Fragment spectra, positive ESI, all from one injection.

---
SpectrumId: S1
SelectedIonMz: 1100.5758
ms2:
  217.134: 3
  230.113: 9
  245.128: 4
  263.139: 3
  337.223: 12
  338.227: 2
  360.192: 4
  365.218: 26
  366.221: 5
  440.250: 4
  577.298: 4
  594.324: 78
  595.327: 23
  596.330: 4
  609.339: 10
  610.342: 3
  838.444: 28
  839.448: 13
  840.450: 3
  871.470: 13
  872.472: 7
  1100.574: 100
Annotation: Ion formula C55H78N11O13+; adduct and structure open. Class: Carboxylic acids and derivatives. Estimated probability 0.98. It comes off at 278 s.

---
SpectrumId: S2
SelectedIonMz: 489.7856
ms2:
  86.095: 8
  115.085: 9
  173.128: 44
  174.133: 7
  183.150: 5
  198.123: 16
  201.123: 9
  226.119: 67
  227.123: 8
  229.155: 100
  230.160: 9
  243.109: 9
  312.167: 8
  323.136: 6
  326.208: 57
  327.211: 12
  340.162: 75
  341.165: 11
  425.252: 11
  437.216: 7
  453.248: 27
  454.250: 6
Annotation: Low-mass fragments fit 115.085 C5H11N2O+, 86.095 C5H12N+. It comes off at 266 s.

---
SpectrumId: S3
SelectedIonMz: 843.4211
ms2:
  169.132: 1  # C9H17N2O+
  183.146: 1  # C8H20N2NaO+
  215.139: 5
  226.118: 2
  229.154: 3
  230.114: 2
  244.129: 5
  245.131: 2
  331.158: 1
  340.160: 1
  383.230: 2
  428.218: 2
  429.217: 1
  437.202: 1
  453.245: 1
  603.347: 5
  604.346: 1
  744.351: 5
  744.891: 1
  745.356: 1
  771.904: 1
  843.421: 100  # C38H60N8NaO12+ precursor
Annotation: Likely formula C38H60N8O12 ([M+Na]+, ion C38H60N8NaO12+). This ion alone may not settle the call. Estimated probability 0.87. It comes off at 268 s.

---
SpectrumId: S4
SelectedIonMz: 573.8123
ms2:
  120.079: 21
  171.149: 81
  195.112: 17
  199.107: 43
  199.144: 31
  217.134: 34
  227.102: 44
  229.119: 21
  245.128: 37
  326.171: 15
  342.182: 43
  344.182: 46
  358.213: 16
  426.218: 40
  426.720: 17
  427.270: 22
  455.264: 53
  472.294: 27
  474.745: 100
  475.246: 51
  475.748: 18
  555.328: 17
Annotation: Low-mass fragments fit 171.149 C9H19N2O+. It comes off at 299 s.

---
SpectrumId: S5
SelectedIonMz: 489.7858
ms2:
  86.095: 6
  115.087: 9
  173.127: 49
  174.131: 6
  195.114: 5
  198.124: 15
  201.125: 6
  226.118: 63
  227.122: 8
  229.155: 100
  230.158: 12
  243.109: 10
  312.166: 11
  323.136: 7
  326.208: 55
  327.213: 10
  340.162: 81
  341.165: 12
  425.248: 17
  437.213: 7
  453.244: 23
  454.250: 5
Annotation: Low-mass fragments fit 115.087 C5H11N2O+, 86.095 C5H12N+. It comes off at 265 s.

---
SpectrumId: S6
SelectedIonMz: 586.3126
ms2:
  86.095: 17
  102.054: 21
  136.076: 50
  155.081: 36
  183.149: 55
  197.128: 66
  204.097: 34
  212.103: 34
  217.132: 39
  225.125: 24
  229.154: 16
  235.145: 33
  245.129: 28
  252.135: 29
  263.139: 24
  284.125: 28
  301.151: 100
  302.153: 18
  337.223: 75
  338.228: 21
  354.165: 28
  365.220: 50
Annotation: Low-mass fragments fit 136.076 C8H10NO+, 102.054 C4H8NO2+, 86.095 C5H12N+. Commonly read as 136.076 (tyrosine immonium), 86.095 (leucine or isoleucine immonium), though other structures fit. It comes off at 285 s.

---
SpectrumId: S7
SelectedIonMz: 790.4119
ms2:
  120.080: 8  # C8H10N+
  136.075: 6  # C8H10NO+
  155.083: 10
  217.133: 8  # C13H17N2O+
  227.105: 5  # C15H15O2+
  229.155: 54
  230.114: 7
  230.158: 9
  233.129: 15
  237.135: 4
  245.130: 9  # C19H17+
  261.124: 19
  286.177: 23
  383.229: 98
  384.232: 19
  408.191: 10
  505.244: 6
  530.293: 16
  531.297: 5
  562.268: 5
  627.349: 6
  790.412: 100  # C41H56N7O9+ precursor
Annotation: Likely CCC(C)C(NC(=O)C1CCCN1C(=O)CNC(=O)C1CCCN1C(=O)C(Cc1ccccc1)NC(=O)C1CCCN1C(=O)C(N)Cc1ccc(O)cc1)C(=O)O or a close isomer (C41H55N7O9, [M+H]+). Estimated probability 0.71. It comes off at 285 s.
Chance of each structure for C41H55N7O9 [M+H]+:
71% CCC(C)C(NC(=O)C1CCCN1C(=O)CNC(=O)C1CCCN1C(=O)C(Cc1ccccc1)NC(=O)C1CCCN1C(=O)C(N)Cc1ccc(O)cc1)C(=O)O
29% other

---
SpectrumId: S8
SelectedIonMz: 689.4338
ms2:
  110.070: 12  # C5H8N3+
  138.065: 2
  178.134: 5
  183.149: 9  # C10H19N2O+
  211.144: 9  # C11H19N2O2+
  223.156: 38
  224.158: 5
  229.155: 100
  230.158: 12
  251.150: 49  # C17H19N2+
  252.154: 6
  324.229: 2
  342.239: 4
  364.235: 3
  433.294: 3
  439.292: 21
  440.295: 5
  461.287: 16
  462.290: 4
  552.375: 3
  689.434: 32  # C34H57N8O7+ precursor
Annotation: [M+H]+ of C34H56N8O7; a weak lead is CC(C)CC(NC(=O)C1CCCN1C(=O)C(CC(C)C)NC(=O)C1CCCN1C(=O)C(CC(C)C)NC(=O)C(N)Cc1cnc[nH]1)C(=O)O or something close to it. Estimated probability 0.51. It comes off at 264 s.
Chance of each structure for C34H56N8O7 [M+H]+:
31% CC(C)CC(NC(=O)C1CCCN1C(=O)C(CC(C)C)NC(=O)C1CCCN1C(=O)C(CC(C)C)NC(=O)C(N)Cc1cnc[nH]1)C(=O)O
4% CC(C)CC(N)C(=O)NC(Cc1cnc[nH]1)C(=O)NC(CC(C)C)C(=O)N1CCCC1C(=O)NC(CC(C)C)C(=O)N1CCCC1C(=O)O
65% other

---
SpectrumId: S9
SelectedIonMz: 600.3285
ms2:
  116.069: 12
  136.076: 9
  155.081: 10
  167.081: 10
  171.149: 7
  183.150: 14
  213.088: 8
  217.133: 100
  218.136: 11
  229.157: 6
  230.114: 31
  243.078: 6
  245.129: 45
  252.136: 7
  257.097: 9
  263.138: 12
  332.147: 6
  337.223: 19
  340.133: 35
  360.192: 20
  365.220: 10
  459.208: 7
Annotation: Low-mass fragments fit 136.076 C8H10NO+, 116.069 C5H10NO2+. It comes off at 287 s.

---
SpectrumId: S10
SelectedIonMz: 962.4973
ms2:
  217.133: 18  # C13H17N2O+
  227.103: 31
  245.129: 18
  268.165: 13
  326.172: 57
  327.173: 9
  387.239: 7
  415.234: 9
  471.223: 22
  473.239: 17
  548.271: 100
  549.275: 30
  570.292: 25
  641.327: 11
  717.359: 10
  740.396: 27
  741.402: 10
  792.393: 82
  793.393: 36
  794.398: 8
  887.462: 11  # C46H63N8O10+ (C2H5NO2 lost)
  962.496: 89  # C48H68N9O12+ precursor
Annotation: Likely formula C48H67N9O12 ([M+H]+, ion C48H68N9O12+). Class: Carboxylic acids and derivatives. Estimated probability 0.85. It comes off at 300 s.
Chance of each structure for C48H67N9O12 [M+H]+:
14% CC(NC(=O)C(N)C(C)C)C(=O)N1CCCC1C(=O)NC(Cc1ccccc1)C(=O)N1CCCC1C(=O)NC(CCC(=O)O)C(=O)NC(C(=O)NC(Cc1ccccc1)C(=O)NCC(=O)O)C(C)C (in silico)
86% other

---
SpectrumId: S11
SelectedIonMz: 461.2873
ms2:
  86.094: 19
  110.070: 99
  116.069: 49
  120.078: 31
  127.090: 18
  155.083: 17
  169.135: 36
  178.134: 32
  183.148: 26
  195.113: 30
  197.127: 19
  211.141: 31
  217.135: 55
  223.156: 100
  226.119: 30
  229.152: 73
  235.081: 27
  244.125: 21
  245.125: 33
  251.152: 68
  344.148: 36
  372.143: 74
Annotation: Low-mass fragments fit 116.069 C5H10NO2+, 86.094 C5H12N+. Commonly read as 86.094 (leucine or isoleucine immonium), though other structures fit. It comes off at 263 s.

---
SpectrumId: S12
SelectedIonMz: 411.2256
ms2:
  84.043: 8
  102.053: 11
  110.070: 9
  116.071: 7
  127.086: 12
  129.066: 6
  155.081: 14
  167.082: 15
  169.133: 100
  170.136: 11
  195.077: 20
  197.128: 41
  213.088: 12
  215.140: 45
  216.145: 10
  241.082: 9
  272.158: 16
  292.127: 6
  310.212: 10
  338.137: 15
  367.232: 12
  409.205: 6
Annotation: Losses from the precursor: CO2 to 367.232. Low-mass fragments fit 169.133 C9H17N2O+, 116.071 C5H10NO2+, 102.053 C4H8NO2+. It comes off at 268 s.

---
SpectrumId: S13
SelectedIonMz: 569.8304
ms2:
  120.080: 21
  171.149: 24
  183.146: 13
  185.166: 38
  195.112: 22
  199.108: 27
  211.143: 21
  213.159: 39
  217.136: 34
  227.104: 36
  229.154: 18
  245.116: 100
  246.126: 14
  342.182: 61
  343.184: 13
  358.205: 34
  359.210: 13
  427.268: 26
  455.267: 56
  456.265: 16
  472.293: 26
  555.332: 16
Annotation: Low-mass fragments fit 171.149 C9H19N2O+, 120.080 C8H10N+. Commonly read as 120.080 (phenylalanine immonium), though other structures fit. It comes off at 314 s.

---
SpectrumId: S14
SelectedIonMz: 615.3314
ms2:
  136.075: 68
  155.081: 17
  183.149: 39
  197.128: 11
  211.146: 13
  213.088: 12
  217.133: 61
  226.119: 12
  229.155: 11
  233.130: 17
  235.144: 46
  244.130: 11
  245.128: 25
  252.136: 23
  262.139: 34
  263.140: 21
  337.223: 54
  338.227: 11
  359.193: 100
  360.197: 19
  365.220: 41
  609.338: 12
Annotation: Not annotated. It comes off at 267 s.

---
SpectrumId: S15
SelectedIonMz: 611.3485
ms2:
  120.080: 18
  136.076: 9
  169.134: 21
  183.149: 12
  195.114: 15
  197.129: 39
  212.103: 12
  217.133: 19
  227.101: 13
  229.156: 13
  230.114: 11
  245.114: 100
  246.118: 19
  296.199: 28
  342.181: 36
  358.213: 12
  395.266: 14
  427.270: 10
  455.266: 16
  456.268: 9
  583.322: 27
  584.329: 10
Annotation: Low-mass fragments fit 136.076 C8H10NO+, 120.080 C8H10N+. Commonly read as 120.080 (phenylalanine immonium), though other structures fit. It comes off at 311 s.

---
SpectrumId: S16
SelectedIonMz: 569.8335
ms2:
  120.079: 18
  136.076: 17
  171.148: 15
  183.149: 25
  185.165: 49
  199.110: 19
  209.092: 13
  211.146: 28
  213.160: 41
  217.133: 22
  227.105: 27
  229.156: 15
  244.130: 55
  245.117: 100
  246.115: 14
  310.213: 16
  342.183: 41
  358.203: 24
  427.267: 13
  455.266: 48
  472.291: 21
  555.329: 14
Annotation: No annotation. It comes off at 313 s.

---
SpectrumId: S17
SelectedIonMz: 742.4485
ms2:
  127.086: 14  # C6H11N2O+
  155.081: 42  # C7H11N2O2+
  183.149: 76  # C10H19N2O+
  211.144: 100  # C11H19N2O2+
  217.134: 19  # C13H17N2O+
  229.155: 17
  231.170: 30  # C11H23N2O3+
  245.127: 14  # C14H17N2O2+
  284.137: 21  # C16H18N3O2+
  302.151: 27
  324.230: 47
  370.211: 12
  371.208: 16
  399.203: 30
  441.307: 94
  442.310: 24
  484.292: 32
  512.288: 36
  597.377: 19
  625.370: 32
  626.372: 19
  742.449: 49  # C38H60N7O8+ precursor
Annotation: [M+H]+ of C38H59N7O8; a weak lead is CCC(C)C(NC(=O)C(NC(=O)C1CCCN1C(=O)C(Cc1ccccc1)NC(=O)C1CCCN1C(=O)CN)C(C)CC)C(=O)NC(C(=O)O)C(C)C or something close to it. Class: Polypeptides. Estimated probability 0.52. It comes off at 313 s.
Chance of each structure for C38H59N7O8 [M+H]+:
42% CCC(C)C(NC(=O)C(NC(=O)C1CCCN1C(=O)C(Cc1ccccc1)NC(=O)C1CCCN1C(=O)CN)C(C)CC)C(=O)NC(C(=O)O)C(C)C
12% CCC(C)C(NC(=O)C1CCCN1C(=O)C(Cc1ccccc1)NC(=O)C1CCCN1C(=O)CN)C(=O)NC(CC(C)C)C(=O)NC(C(=O)O)C(C)C
46% other

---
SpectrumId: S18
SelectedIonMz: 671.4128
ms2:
  120.079: 5  # C8H10N+
  126.055: 3
  171.147: 3
  195.113: 5
  199.143: 3
  217.134: 9
  229.156: 3
  244.132: 3
  245.129: 13
  263.141: 2
  279.170: 7  # C15H23N2O3+
  342.182: 6  # C24H24NO+
  360.190: 8
  361.195: 2
  376.224: 21  # C25H30NO2+
  377.226: 4
  473.276: 100
  474.279: 28
  475.280: 4
Annotation: [M+H]+ of C35H54N6O7; a weak lead is CC(C)CC(NC(=O)C(Cc1ccccc1)NC(=O)C1CCCN1C(=O)C1CCCN1C(=O)C(NC(=O)C(N)C(C)C)C(C)C)C(=O)O or something close to it. Class: Polypeptides. Estimated probability 0.58. It comes off at 292 s.
Chance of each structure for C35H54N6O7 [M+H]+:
58% CC(C)CC(NC(=O)C(Cc1ccccc1)NC(=O)C1CCCN1C(=O)C1CCCN1C(=O)C(NC(=O)C(N)C(C)C)C(C)C)C(=O)O
5% CCC(C)C(NC(=O)C(Cc1ccccc1)NC(=O)C1CCCN1C(=O)C1CCCN1C(=O)C(NC(=O)C(N)C(C)C)C(C)C)C(=O)O (in silico)
37% other

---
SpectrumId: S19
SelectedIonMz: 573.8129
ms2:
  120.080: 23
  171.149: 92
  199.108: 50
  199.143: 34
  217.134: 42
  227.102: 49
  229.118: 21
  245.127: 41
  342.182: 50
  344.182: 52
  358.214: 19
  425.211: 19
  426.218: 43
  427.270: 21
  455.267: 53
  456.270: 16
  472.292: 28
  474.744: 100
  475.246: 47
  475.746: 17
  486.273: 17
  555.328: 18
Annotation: Low-mass fragments fit 120.080 C8H10N+. Commonly read as 120.080 (phenylalanine immonium), though other structures fit. It comes off at 300 s.

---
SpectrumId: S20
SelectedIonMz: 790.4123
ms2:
  120.080: 7  # C8H10N+
  136.074: 7  # C8H10NO+
  155.081: 13  # C7H11N2O2+
  217.133: 7  # C13H17N2O+
  229.154: 57  # C11H21N2O3+
  230.113: 6
  230.160: 8
  233.129: 13  # C18H17+
  245.128: 8  # C14H17N2O2+
  261.123: 21  # C14H17N2O3+
  286.176: 22
  326.172: 4
  337.224: 5  # C22H29N2O+
  383.229: 100  # C23H31N2O3+
  384.232: 20
  408.194: 7
  505.240: 6
  530.299: 16
  531.298: 5
  562.264: 6  # C30H36N5O6+
  627.351: 6
  790.413: 89  # C41H56N7O9+ precursor
Annotation: Likely CCC(C)C(NC(=O)C1CCCN1C(=O)CNC(=O)C1CCCN1C(=O)C(Cc1ccccc1)NC(=O)C1CCCN1C(=O)C(N)Cc1ccc(O)cc1)C(=O)O or a close isomer (C41H55N7O9, [M+H]+). Estimated probability 0.72. It comes off at 286 s.
Chance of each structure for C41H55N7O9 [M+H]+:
72% CCC(C)C(NC(=O)C1CCCN1C(=O)CNC(=O)C1CCCN1C(=O)C(Cc1ccccc1)NC(=O)C1CCCN1C(=O)C(N)Cc1ccc(O)cc1)C(=O)O
28% other

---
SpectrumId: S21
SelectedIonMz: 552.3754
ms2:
  86.094: 7
  136.076: 13  # C8H10NO+
  155.081: 8  # C7H11N2O2+
  183.149: 46  # C10H19N2O+
  184.152: 6
  211.145: 48  # C16H19+
  212.146: 6
  217.133: 10  # C13H17N2O+
  229.155: 100
  230.113: 8
  230.158: 12
  231.098: 23
  235.144: 7  # C13H19N2O2+
  245.129: 9  # C19H17+
  263.139: 6
  306.216: 5  # C17H28N3O2+
  324.229: 12
  337.226: 9
  342.240: 6  # C22H32NO2+
  365.222: 8
  439.291: 5
  552.374: 12  # C28H50N5O6+ precursor
Annotation: Likely formula C28H49N5O6 ([M+H]+, ion C28H50N5O6+). Estimated probability 0.90. It comes off at 291 s.
Chance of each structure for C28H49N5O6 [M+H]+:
11% CC(C)CC(N)C(=O)N1CCCC1C(=O)NC(CC(C)C)C(=O)N1CCCC1C(=O)NC(CC(C)C)C(=O)O
4% CCC(C)C(N)C(=O)N1CCCC1C(=O)NC(C(=O)N1CCCC1C(=O)NC(C(=O)O)C(C)CC)C(C)CC (in silico)
85% other

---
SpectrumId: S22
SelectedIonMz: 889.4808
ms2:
  155.081: 3
  217.134: 10
  229.155: 28
  230.158: 3
  235.144: 4
  245.129: 10
  263.140: 9  # C19H19O+
  286.177: 11
  337.224: 2
  360.193: 7
  383.229: 100
  384.232: 20
  385.235: 3
  399.203: 6
  507.261: 3
  530.298: 5
  627.350: 38
  628.353: 13
  629.355: 3
  661.334: 3
  790.412: 3
  889.481: 31  # C46H65N8O10+ precursor
Annotation: [M+H]+ of C46H64N8O10; a weak lead is CCC(C)C(NC(=O)C1CCCN1C(=O)CNC(=O)C1CCCN1C(=O)C(Cc1ccccc1)NC(=O)C1CCCN1C(=O)C(Cc1ccc(O)cc1)NC(=O)C(N)C(C)C)C(=O)O or something close to it. Class: Carboxylic acids and derivatives. Estimated probability 0.51. It comes off at 295 s.
Chance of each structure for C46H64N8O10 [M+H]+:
38% CCC(C)C(NC(=O)C1CCCN1C(=O)CNC(=O)C1CCCN1C(=O)C(Cc1ccccc1)NC(=O)C1CCCN1C(=O)C(Cc1ccc(O)cc1)NC(=O)C(N)C(C)C)C(=O)O
62% other

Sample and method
Organism: Staphylococcus aureus
Acquired on: impact
Sample metadata: method: positive polarity, MS2; time: 0.75 h; strain: D592; medium: CA-MHB
Study: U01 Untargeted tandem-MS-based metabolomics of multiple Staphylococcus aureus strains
